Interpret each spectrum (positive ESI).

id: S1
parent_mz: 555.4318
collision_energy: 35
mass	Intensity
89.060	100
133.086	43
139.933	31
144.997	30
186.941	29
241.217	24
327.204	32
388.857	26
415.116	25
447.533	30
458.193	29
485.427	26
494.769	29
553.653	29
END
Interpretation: Small ions: 133.086 C6H13O3+, 89.060 C4H9O2+. The spectrum may be mixed. Eluted at 3 s.

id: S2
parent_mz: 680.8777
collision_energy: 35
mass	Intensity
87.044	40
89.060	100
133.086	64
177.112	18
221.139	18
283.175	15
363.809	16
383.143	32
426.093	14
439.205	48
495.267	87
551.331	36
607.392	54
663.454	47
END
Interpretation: Small ions: 133.086 C6H13O3+, 89.060 C4H9O2+, 87.044 C4H7O2+. Eluted at 12 s.

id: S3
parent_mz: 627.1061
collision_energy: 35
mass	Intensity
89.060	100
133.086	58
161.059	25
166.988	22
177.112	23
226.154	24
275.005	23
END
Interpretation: Small ions: 133.086 C6H13O3+, 89.060 C4H9O2+. The spectrum may be mixed. Eluted at 23 s.

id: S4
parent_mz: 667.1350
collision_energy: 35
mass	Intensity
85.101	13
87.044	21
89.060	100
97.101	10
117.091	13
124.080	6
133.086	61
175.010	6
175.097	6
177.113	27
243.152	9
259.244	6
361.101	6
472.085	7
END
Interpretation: Small ions: 133.086 C6H13O3+, 117.091 C6H13O2+, 97.101 C7H13+, 89.060 C4H9O2+, 87.044 C4H7O2+, 85.101 C6H13+. Eluted at 24 s.

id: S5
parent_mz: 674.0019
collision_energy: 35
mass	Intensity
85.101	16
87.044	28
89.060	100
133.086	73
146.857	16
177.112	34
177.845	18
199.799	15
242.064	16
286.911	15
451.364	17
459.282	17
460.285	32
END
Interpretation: Small ions: 133.086 C6H13O3+, 89.060 C4H9O2+, 87.044 C4H7O2+, 85.101 C6H13+. The spectrum may be mixed. Eluted at 25 s.

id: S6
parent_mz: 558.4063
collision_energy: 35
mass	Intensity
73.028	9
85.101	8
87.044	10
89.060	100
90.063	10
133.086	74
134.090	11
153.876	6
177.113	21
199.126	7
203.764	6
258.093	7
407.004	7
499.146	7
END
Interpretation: Ranked ion formulas (unconfirmed): C27H62NO6P2+ (69% of fragment height). Small ions: 133.086 C6H13O3+, 89.060 C4H9O2+, 87.044 C4H7O2+, 85.101 C6H13+, 73.028 C3H5O2+. Eluted at 27 s.

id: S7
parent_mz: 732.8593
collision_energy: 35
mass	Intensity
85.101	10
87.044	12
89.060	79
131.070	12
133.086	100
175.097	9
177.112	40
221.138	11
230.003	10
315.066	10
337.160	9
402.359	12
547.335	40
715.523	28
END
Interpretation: Small ions: 133.086 C6H13O3+, 131.070 C6H11O3+, 89.060 C4H9O2+, 87.044 C4H7O2+, 85.101 C6H13+. Eluted at 35 s.

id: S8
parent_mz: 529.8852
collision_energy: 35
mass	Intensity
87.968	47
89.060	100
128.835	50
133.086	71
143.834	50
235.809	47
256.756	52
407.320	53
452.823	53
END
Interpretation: Reads as inorganic or metal-containing ion. The spectrum may be mixed. Eluted at 41 s.

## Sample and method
Source: Homo sapiens
Acquired on: Obitrap ID-X Tribrid
Run details: clinical group: deceased body donor; material: tibial bone; method: reversed-phase C18, positive ESI, lipidomics; decomposition stage: Fresh; time: 2-10 days (fresh, pre-placement)
Study: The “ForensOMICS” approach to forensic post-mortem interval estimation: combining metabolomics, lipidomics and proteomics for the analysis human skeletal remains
